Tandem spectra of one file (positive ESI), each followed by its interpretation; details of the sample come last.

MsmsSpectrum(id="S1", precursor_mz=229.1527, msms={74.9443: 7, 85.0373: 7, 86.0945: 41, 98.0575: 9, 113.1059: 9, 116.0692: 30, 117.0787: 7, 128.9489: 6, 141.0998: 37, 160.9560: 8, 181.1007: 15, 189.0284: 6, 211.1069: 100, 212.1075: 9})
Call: Composition C11H21N2O3+; not identified further. A better scan would help confirm this. Some main peaks are unassigned, so the spectrum may be mixed. Retention 42 s.

MsmsSpectrum(id="S2", precursor_mz=270.1908, msms={84.0805: (2, "C5H10N+"), 86.0939: 5, 98.0577: 5, 110.0549: 2, 136.0617: (2, "C5H6N5+"), 141.1006: 4, 166.1226: (5, "C10H16NO+"), 183.1481: (16, "C10H19N2O+ (loss of C2H5N3O)"), 210.1587: (2, "C11H20N3O+ (loss of CH4N2O)"), 211.1415: (31, "C9H17N5O+•"), 212.1441: 3, 213.1501: 2, 253.1643: (5, "C12H21N4O2+ (loss of NH3)"), 270.1906: (100, "C12H24N5O2+ (precursor)")})
Call: [M+H]+ of C12H23N5O2; a weak lead is cyclo(L-Leu-Arg), CC(C)CC1NC(=O)C(CCCNC(=N)N)NC1=O or something close to it. Retention 43 s.
Ranked candidates for C12H23N5O2 [M+H]+: 0.36 cyclo(L-Leu-Arg), CC(C)CC1NC(=O)C(CCCNC(=N)N)NC1=O; 0.08 CCC(C)C1NC(=O)C(CCCNC(=N)N)NC1=O (in silico); 0.56 something else

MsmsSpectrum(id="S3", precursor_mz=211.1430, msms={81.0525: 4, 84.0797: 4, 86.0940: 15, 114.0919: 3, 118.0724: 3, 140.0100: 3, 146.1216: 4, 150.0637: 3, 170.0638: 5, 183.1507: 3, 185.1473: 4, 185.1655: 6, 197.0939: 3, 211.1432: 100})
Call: Composition C11H19N2O2+; not identified further. A better scan would help confirm this. Retention 43 s.

MsmsSpectrum(id="S4", precursor_mz=175.0854, msms={87.0240: 9, 87.0798: 7, 118.0629: 61, 119.0619: 12, 120.0897: 9, 122.0831: (11, "C7H10N2+•"), 129.1084: 12, 130.0638: (48, "C9H8N+ (loss of CH3NO)"), 140.0468: 7, 156.0654: 13, 157.0756: (100, "C10H9N2+ (loss of H2O)"), 158.0632: 24, 159.0847: 7, 175.0834: 41})
Call: Ion C10H11N2O+, likely [M+H]+ of C10H10N2O; structure open. A better scan would help confirm this. Retention 43 s.
Ranked candidates for C10H10N2O [M+H]+: 0.31 2-amino-1-(1H-indol-3-yl)ethanone, NCC(=O)c1c[nH]c2ccccc12; 0.69 something else

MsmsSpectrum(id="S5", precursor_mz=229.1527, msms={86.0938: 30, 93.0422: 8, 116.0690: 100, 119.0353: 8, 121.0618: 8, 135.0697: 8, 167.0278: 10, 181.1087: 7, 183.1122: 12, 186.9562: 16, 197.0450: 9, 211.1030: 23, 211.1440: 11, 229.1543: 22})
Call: Composition C11H21N2O3+; not identified further. A better scan would help confirm this. Some main peaks are unassigned, so the spectrum may be mixed. Retention 45 s.

MsmsSpectrum(id="S6", precursor_mz=270.1908, msms={85.0358: 1, 86.0968: (3, "C5H12N+"), 98.0582: 5, 99.0568: 1, 136.0656: 1, 138.1283: (3, "C9H16N+"), 139.1287: 1, 166.1257: 2, 183.1507: 10, 211.1434: (34, "C11H19N2O2+ (loss of CH5N3)"), 212.1489: 3, 252.1312: 1, 253.1678: 6, 270.1917: (100, "C12H24N5O2+ (precursor)")})
Call: Ion C12H24N5O2+, likely [M+H]+ of C12H23N5O2; structure open. A better scan would help confirm this. Retention 46 s.
Ranked candidates for C12H23N5O2 [M+H]+: 0.31 cyclo(L-Leu-Arg), CC(C)CC1NC(=O)C(CCCNC(=N)N)NC1=O; 0.06 CCC(C)C1NC(=O)C(CCCNC(=N)N)NC1=O (in silico); 0.63 something else

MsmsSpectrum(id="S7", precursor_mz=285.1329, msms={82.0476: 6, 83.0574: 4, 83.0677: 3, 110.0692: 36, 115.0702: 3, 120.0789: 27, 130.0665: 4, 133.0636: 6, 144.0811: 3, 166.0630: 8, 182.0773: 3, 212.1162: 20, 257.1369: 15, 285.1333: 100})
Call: Best ion formula, uncertain: C15H17N4O2+. A better scan would help confirm this. Retention 46 s.

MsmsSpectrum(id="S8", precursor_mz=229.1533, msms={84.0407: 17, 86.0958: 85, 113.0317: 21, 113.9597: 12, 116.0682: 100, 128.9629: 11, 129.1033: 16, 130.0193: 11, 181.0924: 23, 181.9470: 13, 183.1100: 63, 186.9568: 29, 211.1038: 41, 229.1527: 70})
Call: Composition C11H21N2O3+; not identified further. A better scan would help confirm this. Some main peaks are unassigned, so the spectrum may be mixed. Retention 46 s.

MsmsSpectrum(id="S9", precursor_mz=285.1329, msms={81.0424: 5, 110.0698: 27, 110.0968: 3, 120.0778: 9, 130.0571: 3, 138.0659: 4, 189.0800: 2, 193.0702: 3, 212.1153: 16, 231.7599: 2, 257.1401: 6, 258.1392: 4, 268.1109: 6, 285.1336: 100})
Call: Best ion formula, uncertain: C15H17N4O2+. A better scan would help confirm this. Retention 47 s.

MsmsSpectrum(id="S10", precursor_mz=367.1496, msms={118.0624: 27, 130.0621: 22, 132.0800: (17, "C9H10N+"), 144.0774: 21, 146.0583: (50, "C9H8NO+"), 147.0622: 18, 159.0891: 14, 170.0580: (20, "C8H10O4+•"), 188.0694: (70, "C11H10NO2+"), 229.0954: (52, "C13H13N2O2+"), 258.1115: (17, "C15H16NO3+"), 276.1183: 38, 332.1126: (44, "C17H18NO6+ (loss of H2O + NH3)"), 349.1388: (100, "C17H21N2O6+ (loss of H2O)")})
Call: [M+H]+ of C17H22N2O7; probably 1-beta-D-Glucopyranosyl-L-tryptophan, NC(Cc1cn(C2OC(CO)C(O)C(O)C2O)c2ccccc12)C(=O)O or a near isomer. Retention 47 s.
Ranked candidates for C17H22N2O7 [M+H]+: 0.19 1-beta-D-Glucopyranosyl-L-tryptophan, NC(Cc1cn(C2OC(CO)C(O)C(O)C2O)c2ccccc12)C(=O)O; 0.11 Tryptophan 2-C-mannoside, NC(Cc1c(C2OC(CO)C(O)C(O)C2O)[nH]c2ccccc12)C(=O)O; 0.70 something else

MsmsSpectrum(id="S11", precursor_mz=304.1752, msms={97.0282: (4, "C5H5O2+"), 98.0582: 9, 120.0776: (19, "C3H10N3O2+"), 130.0618: (4, "C4H8N3O2+"), 136.0593: 17, 172.1096: 4, 175.0882: 5, 200.1054: (12, "C13H14NO+"), 217.1305: (20, "C11H15N5+•"), 245.1261: 38, 246.1323: 5, 262.1518: 3, 287.1468: 8, 304.1759: (100, "C15H22N5O2+ (precursor)")})
Call: [M+H]+ of C15H21N5O2; probably N=C(N)NCCCC1NC(=O)C(Cc2ccccc2)NC1=O or a near isomer. Class: Carboxylic acids and derivatives. Retention 48 s.
Ranked candidates for C15H21N5O2 [M+H]+: 0.76 N=C(N)NCCCC1NC(=O)C(Cc2ccccc2)NC1=O; 0.24 something else

MsmsSpectrum(id="S12", precursor_mz=285.1333, msms={82.0522: 7, 86.0949: (9, "C5H12N+"), 103.0540: (4, "C8H7+"), 110.0696: 41, 120.0798: (19, "C8H10N+"), 130.0604: (5, "C4H8N3O2+"), 144.0796: (5, "C10H10N+"), 165.0818: 5, 166.0579: 4, 212.1163: (23, "C13H14N3+ (loss of C2H3NO2)"), 240.1174: 5, 257.1338: 14, 275.1257: 4, 285.1324: (100, "C15H17N4O2+ (precursor)")})
Call: Ion C15H17N4O2+, likely [M+H]+ of C15H16N4O2; structure open. A better scan would help confirm this. Retention 48 s.
Ranked candidates for C15H16N4O2 [M+H]+: 0.27 CYCLO(-HIS-PHE), O=C1NC(Cc2cnc[nH]2)C(=O)NC1Cc1ccccc1; 0.73 something else

MsmsSpectrum(id="S13", precursor_mz=367.1487, msms={118.0644: (50, "C8H8N+"), 130.0630: 28, 144.0784: 19, 146.0586: (39, "C9H8NO+"), 156.0794: (21, "C11H10N+"), 188.0686: (68, "C11H10NO2+"), 205.0985: 24, 229.0970: (71, "C13H13N2O2+"), 258.1113: (13, "C15H16NO3+"), 276.1210: (35, "C15H18NO4+ (loss of C2H5NO3)"), 303.1299: (13, "C13H21NO7+•"), 331.1259: (28, "C17H19N2O5+ (loss of 2 H2O)"), 332.1115: (36, "C17H18NO6+ (loss of H2O + NH3)"), 349.1357: (100, "C17H21N2O6+ (loss of H2O)")})
Call: [M+H]+ of C17H22N2O7; probably 1-beta-D-Glucopyranosyl-L-tryptophan, NC(Cc1cn(C2OC(CO)C(O)C(O)C2O)c2ccccc12)C(=O)O or a near isomer. Retention 48 s.
Ranked candidates for C17H22N2O7 [M+H]+: 0.30 Tryptophan 2-C-mannoside, NC(Cc1c(C2OC(CO)C(O)C(O)C2O)[nH]c2ccccc12)C(=O)O; 0.22 1-beta-D-Glucopyranosyl-L-tryptophan, NC(Cc1cn(C2OC(CO)C(O)C(O)C2O)c2ccccc12)C(=O)O; 0.03 O=C(O)C1Cc2c([nH]c3ccccc23)C(C(O)C(O)C(O)C(O)CO)N1; 0.45 something else

MsmsSpectrum(id="S14", precursor_mz=205.0956, msms={115.0524: 3, 117.0557: 2, 118.0635: 12, 130.0629: 3, 132.0794: (5, "C9H10N+ (loss of C2H3NO2)"), 142.0631: 3, 143.0707: 5, 144.0786: 8, 146.0583: 25, 159.0899: 7, 170.0583: 4, 188.0691: (100, "C11H10NO2+ (loss of NH3)"), 189.0724: 10, 205.0953: (5, "C11H13N2O2+ (precursor)")})
Call: Best ion formula, uncertain: C11H13N2O2+. A better scan would help confirm this. Retention 49 s.

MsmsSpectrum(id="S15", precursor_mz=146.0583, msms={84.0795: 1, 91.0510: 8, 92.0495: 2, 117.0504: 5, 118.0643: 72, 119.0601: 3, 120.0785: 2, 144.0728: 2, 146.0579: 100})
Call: Best ion formula, uncertain: C7H9NNaO+. A better scan would help confirm this. Retention 49 s.

MsmsSpectrum(id="S16", precursor_mz=304.1746, msms={86.0987: 3, 97.0258: (6, "C3H3N3O+•"), 98.0567: 9, 120.0792: (5, "C8H10N+"), 130.0641: (6, "C9H8N+"), 136.0604: (19, "C5H6N5+"), 172.1125: (7, "C12H14N+"), 200.1034: 8, 217.1322: (20, "C13H17N2O+ (loss of C2H5N3O)"), 245.1284: (44, "C14H17N2O2+ (loss of CH5N3)"), 246.1297: 10, 287.1512: (5, "C15H19N4O2+ (loss of NH3)"), 287.9983: 4, 304.1740: (100, "C15H22N5O2+ (precursor)")})
Call: [M+H]+ of C15H21N5O2; a weak lead is N=C(N)NCCCC1NC(=O)C(Cc2ccccc2)NC1=O or something close to it. A better scan would help confirm this. Retention 49 s.
Ranked candidates for C15H21N5O2 [M+H]+: 0.56 N=C(N)NCCCC1NC(=O)C(Cc2ccccc2)NC1=O; 0.44 something else

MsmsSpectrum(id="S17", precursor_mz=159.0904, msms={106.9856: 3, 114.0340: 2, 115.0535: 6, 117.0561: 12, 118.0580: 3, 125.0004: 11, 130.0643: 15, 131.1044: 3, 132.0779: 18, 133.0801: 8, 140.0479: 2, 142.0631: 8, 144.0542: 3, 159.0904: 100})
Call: Best ion formula, uncertain: C10H11N2+. A better scan would help confirm this. Retention 51 s.

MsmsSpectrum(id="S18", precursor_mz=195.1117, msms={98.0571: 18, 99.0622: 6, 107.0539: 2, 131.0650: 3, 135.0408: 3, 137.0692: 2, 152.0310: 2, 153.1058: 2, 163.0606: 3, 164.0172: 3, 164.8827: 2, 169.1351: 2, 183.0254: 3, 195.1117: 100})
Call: Composition C10H15N2O2+; not identified further. A better scan would help confirm this. Retention 51 s.

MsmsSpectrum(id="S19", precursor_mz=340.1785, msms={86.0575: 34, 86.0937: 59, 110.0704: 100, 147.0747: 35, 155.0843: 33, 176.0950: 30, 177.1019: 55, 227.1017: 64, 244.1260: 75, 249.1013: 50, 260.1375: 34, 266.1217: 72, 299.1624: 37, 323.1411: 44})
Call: Best ion formula, uncertain: C18H22N5O2+. A better scan would help confirm this. Retention 51 s.

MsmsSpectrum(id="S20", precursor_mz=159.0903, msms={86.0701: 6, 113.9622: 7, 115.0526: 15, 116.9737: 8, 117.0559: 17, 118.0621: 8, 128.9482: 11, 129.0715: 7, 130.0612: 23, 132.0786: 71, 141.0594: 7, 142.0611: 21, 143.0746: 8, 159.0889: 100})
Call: Mass differences fit HCN to 132.0786. Retention 52 s.

MsmsSpectrum(id="S21", precursor_mz=340.1783, msms={86.0958: (21, "C5H12N+"), 110.0700: (100, "C5H8N3+"), 116.0700: (48, "C5H10NO2+"), 120.0804: (87, "C8H10N+"), 129.1035: 30, 130.0655: (20, "C9H8N+"), 155.0922: (29, "C6H11N4O+"), 177.1002: (62, "C8H11N5+•"), 178.1049: 18, 188.0758: 21, 236.1294: (23, "C16H16N2+•"), 244.1254: 76, 266.1225: 38, 323.1436: 45})
Call: Tentatively Alogliptin, Cn1c(=O)cc(N2CCCC(N)C2)n(Cc2ccccc2C#N)c1=O (C18H21N5O2, [M+H]+). A better scan would help confirm this. Retention 52 s.
Ranked candidates for C18H21N5O2 [M+H]+: 0.54 Alogliptin, Cn1c(=O)cc(N2CCCC(N)C2)n(Cc2ccccc2C#N)c1=O; 0.46 something else

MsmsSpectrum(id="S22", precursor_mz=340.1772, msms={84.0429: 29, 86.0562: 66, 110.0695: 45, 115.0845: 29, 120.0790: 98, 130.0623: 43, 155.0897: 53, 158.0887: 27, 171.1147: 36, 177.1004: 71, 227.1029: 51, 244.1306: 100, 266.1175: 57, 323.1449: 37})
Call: Best ion formula, uncertain: C18H22N5O2+. A better scan would help confirm this. Some main peaks are unassigned, so the spectrum may be mixed. Retention 52 s.

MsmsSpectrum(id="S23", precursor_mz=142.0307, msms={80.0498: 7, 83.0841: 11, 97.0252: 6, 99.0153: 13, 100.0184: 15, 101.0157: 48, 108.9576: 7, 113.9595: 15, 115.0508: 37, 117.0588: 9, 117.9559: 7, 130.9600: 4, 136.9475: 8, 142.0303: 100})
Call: Low-mass fragments fit 80.0498 C5H6N+. Retention 52 s.

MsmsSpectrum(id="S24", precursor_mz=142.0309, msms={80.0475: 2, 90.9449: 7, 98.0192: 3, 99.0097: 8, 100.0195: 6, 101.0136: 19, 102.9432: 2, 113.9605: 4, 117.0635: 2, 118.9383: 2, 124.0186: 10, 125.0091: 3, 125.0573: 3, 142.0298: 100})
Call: Mass differences fit C2H2O to 100.0195. Retention 53 s.

MsmsSpectrum(id="S25", precursor_mz=343.1868, msms={120.0814: (6, "C8H10N+"), 125.0699: (5, "C6H9N2O+"), 127.0861: (4, "C6H11N2O+"), 129.1003: 6, 130.0639: (38, "C9H8N+"), 147.0685: (7, "C9H9NO+•"), 153.0628: (5, "C5H7N5O+•"), 155.0803: (17, "C7H11N2O2+"), 159.0887: 5, 170.0577: (8, "C9H6N4+•"), 284.1414: 21, 285.1367: 4, 326.1580: (5, "C17H20N5O2+ (loss of NH3)"), 343.1866: 100})
Call: Best ion formula, uncertain: C17H23N6O2+. A better scan would help confirm this. Retention 53 s.
Ranked candidates for C17H22N6O2 [M+H]+: 0.11 NC(N)=NCCCC1NC(=O)C(Cc2c[nH]c3ccccc23)NC1=O; 0.89 something else

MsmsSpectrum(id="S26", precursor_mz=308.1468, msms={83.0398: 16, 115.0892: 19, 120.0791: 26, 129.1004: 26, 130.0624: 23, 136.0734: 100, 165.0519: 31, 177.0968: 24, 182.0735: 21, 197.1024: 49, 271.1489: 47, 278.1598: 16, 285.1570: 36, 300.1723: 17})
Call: Best ion formula, uncertain: C16H22NO5+. A better scan would help confirm this. Some main peaks are unassigned, so the spectrum may be mixed. Retention 53 s.

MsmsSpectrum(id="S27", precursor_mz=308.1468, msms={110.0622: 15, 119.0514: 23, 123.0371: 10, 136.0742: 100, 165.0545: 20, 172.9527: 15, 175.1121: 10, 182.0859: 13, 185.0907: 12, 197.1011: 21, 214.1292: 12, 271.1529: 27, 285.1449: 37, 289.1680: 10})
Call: Composition C16H22NO5+; not identified further. A better scan would help confirm this. Some main peaks are unassigned, so the spectrum may be mixed. Retention 54 s.

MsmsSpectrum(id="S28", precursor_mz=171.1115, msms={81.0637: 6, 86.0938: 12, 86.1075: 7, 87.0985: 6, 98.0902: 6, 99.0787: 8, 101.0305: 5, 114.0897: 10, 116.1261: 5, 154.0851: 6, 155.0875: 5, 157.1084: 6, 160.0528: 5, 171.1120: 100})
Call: Composition C8H15N2O2+; not identified further. A better scan would help confirm this. Retention 54 s.

MsmsSpectrum(id="S29", precursor_mz=245.0943, msms={84.0808: (5, "C5H10N+"), 98.0513: 7, 120.0798: (15, "C8H10N+"), 141.0649: (17, "C6H9N2O2+"), 146.0549: 5, 147.1145: 6, 152.0456: 5, 154.0737: 7, 158.0574: 6, 169.0925: 5, 170.0603: 7, 197.0923: (100, "C9H13N2O3+ (loss of CH4S)"), 197.1349: 4, 198.0964: 18})
Call: [M+H]+ of C10H16N2O3S; a weak lead is CSCCC1NC(=O)C2CC(O)CN2C1=O or something close to it. Retention 54 s.
Ranked candidates for C10H16N2O3S [M+H]+: 0.57 CSCCC1NC(=O)C2CC(O)CN2C1=O; 0.43 something else

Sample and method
Species named by the depositors: Homo sapiens
Instrument: maXis
Sample: material: culture supernatant; strain: Propionibacterium acnes HL110PA4; medium: reinforced clostridial medium; extract: SPE, 100% methanol elution; setting: anaerobic; method: C18 reverse phase, positive ESI, maXis Impact HD
Dataset: HMP cultures full set
MassIVE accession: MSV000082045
